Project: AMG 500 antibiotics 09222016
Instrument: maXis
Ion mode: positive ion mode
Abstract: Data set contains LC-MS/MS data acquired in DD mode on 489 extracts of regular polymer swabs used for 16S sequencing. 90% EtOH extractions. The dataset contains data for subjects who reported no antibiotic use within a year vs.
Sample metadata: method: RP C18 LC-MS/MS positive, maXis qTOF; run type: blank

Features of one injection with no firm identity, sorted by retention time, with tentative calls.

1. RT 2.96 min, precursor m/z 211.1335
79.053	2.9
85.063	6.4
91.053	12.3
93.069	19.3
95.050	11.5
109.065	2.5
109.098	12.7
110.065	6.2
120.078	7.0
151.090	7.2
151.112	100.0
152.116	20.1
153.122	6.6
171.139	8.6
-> The ion is C12H19O3+. This scan alone may not settle the call.
Annotated peaks: 151.112 = C10H15O+
Chance of each structure for C12H18O3 [M+H]+: Jasmonic acid, CCC=CCC1C(=O)CCC1CC(=O)O 0.13 | Methyl jasmonate, CCC=CCC1C(=O)CCC1C(=O)OC 0.06 | COC(=O)C1C(C)=CC(=O)CC1C(C)C 0.06 | none of these 0.75

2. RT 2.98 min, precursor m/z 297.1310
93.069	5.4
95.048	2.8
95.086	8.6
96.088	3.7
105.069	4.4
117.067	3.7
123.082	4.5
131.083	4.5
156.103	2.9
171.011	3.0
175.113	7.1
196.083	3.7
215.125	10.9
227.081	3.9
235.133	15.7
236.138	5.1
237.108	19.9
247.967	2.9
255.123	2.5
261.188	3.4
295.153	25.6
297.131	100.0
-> Best ion formula, uncertain: C13H22NaO6+.

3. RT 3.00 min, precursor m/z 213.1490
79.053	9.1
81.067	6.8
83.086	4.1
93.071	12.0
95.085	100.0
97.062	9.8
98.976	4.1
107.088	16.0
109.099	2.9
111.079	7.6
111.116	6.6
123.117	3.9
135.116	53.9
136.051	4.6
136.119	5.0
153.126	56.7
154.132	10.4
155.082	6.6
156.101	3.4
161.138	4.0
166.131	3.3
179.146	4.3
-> The ion is C12H21O3+. This scan alone may not settle the call.
